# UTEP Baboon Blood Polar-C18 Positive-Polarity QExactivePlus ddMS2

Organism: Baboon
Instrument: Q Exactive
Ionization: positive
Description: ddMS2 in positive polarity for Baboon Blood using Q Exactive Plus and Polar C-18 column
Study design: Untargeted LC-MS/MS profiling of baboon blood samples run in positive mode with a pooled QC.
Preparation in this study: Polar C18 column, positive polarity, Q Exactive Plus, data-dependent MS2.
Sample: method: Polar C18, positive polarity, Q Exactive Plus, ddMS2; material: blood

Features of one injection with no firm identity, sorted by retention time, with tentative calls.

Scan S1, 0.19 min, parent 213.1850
172.0969 <100>; 69.0701 <33> = C5H9+; 57.0702 <31> = C4H9+; 95.0856 <29> = C7H11+; 83.0856 <26> = C6H11+; 88.0758 <26>; 97.1013 <23> = C7H13+; 81.0700 <16> = C6H9+; 55.0546 <15> = C4H7+; 85.0649 <15> = C5H9O+; 71.0857 <15> = C5H11+; 213.1849 <15> = C13H25O2+ (precursor); 121.1012 <14>; 107.0856 <13> = C8H11+; 177.1642 <13> = C13H21+ (loss of 2 H2O); 109.1013 <12> = C8H13+; 113.9637 <10>; 93.0699 <10> = C7H9+; 135.1168 <10> = C10H15+ (loss of C3H10O2); 67.0545 <10> = C5H7+; 170.0815 <10>; 86.0965 <9>; 71.0493 <8> = C4H7O+; 97.0649 <8> = C6H9O+; 195.1747 <8> = C13H23O+ (loss of H2O); 155.1066 <7> = C9H15O2+ (loss of C4H10); 57.0338 <7> = C3H5O+; 111.0804 <7> = C7H11O+; 195.1383 <7>; 111.1169 <6> = C8H15+; 79.0542 <6> = C6H7+; 99.0807 <6> = C6H11O+; 83.0494 <6> = C5H7O+; 131.9746 <5>; 85.1013 <5> = C6H13+; 125.0961 <5> = C8H13O+ (loss of C5H12O)
What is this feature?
Ion formula C13H25O2+; adduct and structure open.

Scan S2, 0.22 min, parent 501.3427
159.0652 <100> = C7H11O4+; 90.9767 <34>; 381.2999 <33> = C23H41O4+; 95.0856 <9> = C7H11+; 160.0683 <5>; 109.1016 <4> = C8H13+; 57.0338 <4> = C3H5O+; 265.2526 <4> = C18H33O+; 84.9597 <4>
What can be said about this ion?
Tentatively 2,3-diacetyloxypropyl 9-acetyloxyoctadecanoate, CCCCCCCCCC(CCCCCCCC(=O)OCC(COC(C)=O)OC(C)=O)OC(C)=O or a related isomer (C27H48O8, [M+H]+).
Chance of each structure for C27H48O8 [M+H]+: 2,3-diacetyloxypropyl 12-acetyloxyoctadecanoate, CCCCCCC(CCCCCCCCCCC(=O)OCC(COC(C)=O)OC(C)=O)OC(C)=O 0.25; CCCCCCCC(CCCCCCCCCC(=O)OCC(COC(C)=O)OC(C)=O)OC(C)=O 0.06; 2,3-diacetyloxypropyl 3-acetyloxyoctadecanoate, CCCCCCCCCCCCCCCC(CC(=O)OCC(COC(C)=O)OC(C)=O)OC(C)=O 0.05; 2,3-diacetyloxypropyl 9-acetyloxyoctadecanoate, CCCCCCCCCC(CCCCCCCC(=O)OCC(COC(C)=O)OC(C)=O)OC(C)=O 0.04; none of these 0.60

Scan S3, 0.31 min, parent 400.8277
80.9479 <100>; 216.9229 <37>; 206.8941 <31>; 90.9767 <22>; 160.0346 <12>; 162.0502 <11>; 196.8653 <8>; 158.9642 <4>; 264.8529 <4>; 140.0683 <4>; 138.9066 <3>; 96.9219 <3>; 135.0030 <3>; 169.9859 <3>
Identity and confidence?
Reads as inorganic or metal-containing ion.

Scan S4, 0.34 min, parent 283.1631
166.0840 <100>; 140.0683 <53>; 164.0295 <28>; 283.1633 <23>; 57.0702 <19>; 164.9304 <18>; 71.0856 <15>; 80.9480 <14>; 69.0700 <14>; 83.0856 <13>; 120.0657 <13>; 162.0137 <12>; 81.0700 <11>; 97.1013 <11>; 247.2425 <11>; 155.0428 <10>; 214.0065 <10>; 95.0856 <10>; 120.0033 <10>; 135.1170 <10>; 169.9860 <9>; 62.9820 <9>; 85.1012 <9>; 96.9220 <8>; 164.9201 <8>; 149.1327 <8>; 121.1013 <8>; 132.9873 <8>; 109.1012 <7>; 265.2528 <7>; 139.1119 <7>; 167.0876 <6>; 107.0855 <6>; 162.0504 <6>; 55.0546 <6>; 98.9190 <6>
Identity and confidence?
By mass alone: 139.1119 C9H15O+, 120.0657 C4H10NO3+, 109.1012 C8H13+, 97.1013 C7H13+, 95.0856 C7H11+, 85.1012 C6H13+, 83.0856 C6H11+, 81.0700 C6H9+, 71.0856 C5H11+, 69.0700 C5H9+, 57.0702 C4H9+, 55.0546 C4H7+. Formula: undetermined. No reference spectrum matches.

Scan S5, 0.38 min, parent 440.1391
440.1389 <100> = C15H23N5NaO9+ (precursor); 350.1071 <83> = C12H17N5NaO6+ (loss of C3H6O3); 80.9479 <21>; 308.0966 <17> = C10H15N5NaO5+; 218.0650 <15>; 351.1099 <11>; 380.1179 <9> = C13H19N5NaO7+ (loss of C2H4O2); 82.9449 <5>; 135.0030 <4> = C2H3N2O5+; 196.8653 <4>; 422.1283 <3>; 155.0316 <3>; 206.8943 <3>
Identity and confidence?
Likely formula C15H23N5O9 ([M+Na]+, ion C15H23N5NaO9+). This ion alone may not settle the call.

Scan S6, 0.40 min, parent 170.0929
124.0870 <100> = C6H10N3+ (loss of CH2O2); 170.0933 <58> = C7H12N3O2+ (precursor); 151.0479 <21>; 109.0761 <15> = C6H9N2+ (loss of CH3NO2); 146.9615 <13>; 128.9508 <13>; 152.0320 <11>; 89.0710 <10> = C3H9N2O+ (loss of C4H3NO); 130.0500 <9>; 125.0900 <5>; 84.0445 <5> = C4H6NO+ (loss of C3H6N2O); 72.0445 <4> = C3H6NO+ (loss of C4H6N2O); 148.0183 <4>; 125.0710 <4> = C6H9N2O+ (loss of CH3NO); 100.1122 <3>; 130.0863 <3>
Annotation?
[M+H]+ of C7H11N3O2; best candidate, uncertain: 1-Methyl-L-histidine, Cn1cnc(CC(N)C(=O)O)c1. Class: Carboxylic acids and derivatives.
Chance of each structure for C7H11N3O2 [M+H]+: 1-Methyl-L-histidine, Cn1cnc(CC(N)C(=O)O)c1 0.62; 2-amino-3-(2-methyl-1H-imidazol-5-yl)propanoic acid, Cc1ncc(CC(N)C(=O)O)[nH]1 0.05; none of these 0.33

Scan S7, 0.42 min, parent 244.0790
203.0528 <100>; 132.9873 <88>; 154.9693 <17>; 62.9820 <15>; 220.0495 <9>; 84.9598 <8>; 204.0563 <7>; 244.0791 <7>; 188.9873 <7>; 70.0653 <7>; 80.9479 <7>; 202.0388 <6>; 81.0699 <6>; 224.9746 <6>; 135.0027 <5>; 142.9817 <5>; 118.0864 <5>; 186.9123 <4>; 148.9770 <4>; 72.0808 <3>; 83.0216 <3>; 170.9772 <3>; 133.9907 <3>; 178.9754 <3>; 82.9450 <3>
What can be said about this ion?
By mass alone: 70.0653 C4H8N+. Formula: undetermined. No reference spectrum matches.

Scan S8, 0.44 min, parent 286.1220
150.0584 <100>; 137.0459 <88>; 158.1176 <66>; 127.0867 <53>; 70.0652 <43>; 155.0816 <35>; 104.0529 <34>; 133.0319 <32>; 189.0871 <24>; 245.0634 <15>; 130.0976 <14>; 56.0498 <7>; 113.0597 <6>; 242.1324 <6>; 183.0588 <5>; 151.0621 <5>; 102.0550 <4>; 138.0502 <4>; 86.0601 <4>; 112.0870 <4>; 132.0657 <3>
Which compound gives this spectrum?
By mass alone: 158.1176 C8H16NO2+, 155.0816 C7H11N2O2+, 130.0976 C5H12N3O+, 127.0867 C6H11N2O+, 113.0597 C6H9O2+, 70.0652 C4H8N+, 56.0498 C3H6N+. Possible markers: 70.0652 (proline immonium). Formula: undetermined. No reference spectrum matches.

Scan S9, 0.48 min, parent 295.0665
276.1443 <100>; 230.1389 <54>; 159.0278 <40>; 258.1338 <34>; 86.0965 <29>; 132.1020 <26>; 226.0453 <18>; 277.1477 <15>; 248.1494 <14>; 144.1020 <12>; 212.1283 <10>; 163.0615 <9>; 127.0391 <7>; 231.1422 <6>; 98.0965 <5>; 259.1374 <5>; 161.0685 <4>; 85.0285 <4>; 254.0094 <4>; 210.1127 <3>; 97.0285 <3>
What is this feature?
By mass alone: 127.0391 C6H7O3+, 86.0965 C5H12N+. Possible markers: 86.0965 (leucine or isoleucine immonium). Formula: undetermined. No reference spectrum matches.

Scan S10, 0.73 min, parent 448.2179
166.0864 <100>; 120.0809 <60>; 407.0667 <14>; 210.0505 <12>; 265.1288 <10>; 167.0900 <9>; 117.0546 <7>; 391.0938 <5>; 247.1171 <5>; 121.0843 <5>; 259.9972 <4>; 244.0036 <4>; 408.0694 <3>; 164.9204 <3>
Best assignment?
By mass alone: 120.0809 C8H10N+, 117.0546 C5H9O3+. Possible markers: 120.0809 (phenylalanine immonium). Formula: undetermined. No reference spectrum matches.

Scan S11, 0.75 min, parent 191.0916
57.0338 <100> = C3H5O+; 75.0442 <95> = C3H7O2+; 131.0704 <19> = C6H11O3+ (loss of C2H4O2); 87.0441 <9> = C4H7O2+; 167.9769 <9>; 191.0913 <7> = C8H15O5+ (precursor); 146.0602 <7>; 149.0810 <6> = C6H13O4+ (loss of C2H2O); 59.0495 <4> = C3H7O+; 139.9824 <4>; 58.0372 <3>; 174.0550 <3>; 101.0599 <3>
Identity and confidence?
Likely formula C8H14O5 ([M+H]+, ion C8H15O5+).

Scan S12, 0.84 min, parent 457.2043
72.0809 <100> = C4H10N+; 240.1345 <29> = C11H18N3O3+; 190.0827 <26> = C6H12N3O4+; 173.0559 <20> = C6H9N2O4+; 268.1289 <18> = C12H18N3O4+; 87.0553 <14> = C3H7N2O+; 156.0293 <12> = C6H6NO4+; 70.0289 <10> = C3H4NO+; 440.1778 <10> = C18H26N5O8+ (loss of NH3); 272.1237 <9> = C11H18N3O5+; 337.1509 <8> = C15H21N4O5+; 439.1918 <7> = C18H27N6O7+ (loss of H2O); 191.0664 <7> = C6H11N2O5+; 169.0609 <6> = C7H9N2O3+; 382.1722 <6> = C16H24N5O6+ (loss of C2H5NO2); 214.1189 <6> = C9H16N3O3+; 354.1764 <4> = C15H24N5O5+; 383.1569 <4> = C16H23N4O7+ (loss of C2H6N2O); 55.0545 <4> = C4H7+; 129.1024 <4>; 172.0720 <4>; 159.0651 <4>
Which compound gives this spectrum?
Best ion formula, uncertain: C18H29N6O8+.
Chance of each structure for C18H28N6O8 [M+H]+: CC(C)C(NC(=O)CNC(=O)C1CCC(=O)N1)C(=O)NC(CC(=O)O)C(=O)NCC(N)=O (in silico) 0.12; none of these 0.88

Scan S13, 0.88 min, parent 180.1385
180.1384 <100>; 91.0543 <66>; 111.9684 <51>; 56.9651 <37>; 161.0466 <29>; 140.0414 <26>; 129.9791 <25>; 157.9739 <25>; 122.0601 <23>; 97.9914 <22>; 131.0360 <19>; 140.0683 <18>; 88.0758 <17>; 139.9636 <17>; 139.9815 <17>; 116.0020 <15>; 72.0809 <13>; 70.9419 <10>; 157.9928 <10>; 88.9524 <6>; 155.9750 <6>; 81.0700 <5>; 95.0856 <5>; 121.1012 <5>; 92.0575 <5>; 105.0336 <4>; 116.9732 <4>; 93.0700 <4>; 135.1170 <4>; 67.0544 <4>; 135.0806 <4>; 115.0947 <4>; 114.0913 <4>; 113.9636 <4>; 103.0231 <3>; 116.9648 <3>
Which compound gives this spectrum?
Best ion formula, uncertain: C11H18NO+. Some main peaks are unassigned, so the spectrum may be mixed.

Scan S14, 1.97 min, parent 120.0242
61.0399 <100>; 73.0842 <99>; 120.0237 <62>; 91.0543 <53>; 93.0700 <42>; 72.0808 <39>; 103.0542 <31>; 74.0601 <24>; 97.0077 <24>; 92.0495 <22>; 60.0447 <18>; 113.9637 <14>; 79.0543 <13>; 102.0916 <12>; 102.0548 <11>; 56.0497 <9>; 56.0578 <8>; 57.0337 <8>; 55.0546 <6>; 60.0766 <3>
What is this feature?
By mass alone: 60.0447 C2H6NO+, 57.0337 C3H5O+, 55.0546 C4H7+. Formula: undetermined. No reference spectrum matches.

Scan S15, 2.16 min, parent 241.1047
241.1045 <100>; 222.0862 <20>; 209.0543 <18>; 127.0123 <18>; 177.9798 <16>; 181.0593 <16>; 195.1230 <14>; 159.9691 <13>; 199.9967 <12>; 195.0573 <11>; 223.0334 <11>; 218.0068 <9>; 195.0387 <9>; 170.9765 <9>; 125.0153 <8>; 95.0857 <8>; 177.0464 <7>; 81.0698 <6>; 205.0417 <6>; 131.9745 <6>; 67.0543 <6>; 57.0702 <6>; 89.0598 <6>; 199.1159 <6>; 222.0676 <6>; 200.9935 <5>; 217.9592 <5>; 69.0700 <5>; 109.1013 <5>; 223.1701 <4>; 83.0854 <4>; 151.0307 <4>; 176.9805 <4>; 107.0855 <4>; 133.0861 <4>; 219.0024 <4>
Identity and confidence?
By mass alone: 133.0861 C6H13O3+, 109.1013 C8H13+, 95.0857 C7H11+, 89.0598 C4H9O2+, 83.0854 C6H11+, 81.0698 C6H9+, 69.0700 C5H9+, 67.0543 C5H7+, 57.0702 C4H9+. Possible markers: 133.0861 (polyethylene glycol unit), 89.0598 (polyethylene glycol unit). Formula: undetermined. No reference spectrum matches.

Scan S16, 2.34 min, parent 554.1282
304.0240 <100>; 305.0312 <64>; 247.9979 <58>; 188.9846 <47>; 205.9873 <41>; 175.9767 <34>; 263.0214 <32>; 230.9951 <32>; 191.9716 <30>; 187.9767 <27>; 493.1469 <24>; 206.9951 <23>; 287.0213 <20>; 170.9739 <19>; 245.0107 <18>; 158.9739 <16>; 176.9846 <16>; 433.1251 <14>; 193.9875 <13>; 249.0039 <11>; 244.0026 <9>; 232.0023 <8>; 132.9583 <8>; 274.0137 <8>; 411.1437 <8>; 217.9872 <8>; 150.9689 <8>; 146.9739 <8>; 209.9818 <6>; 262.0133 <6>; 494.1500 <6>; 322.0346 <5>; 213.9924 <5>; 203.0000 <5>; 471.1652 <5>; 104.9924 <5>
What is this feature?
Tentative formulas, best first: C19H30N3O12P2+ (100% of fragment height). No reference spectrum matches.
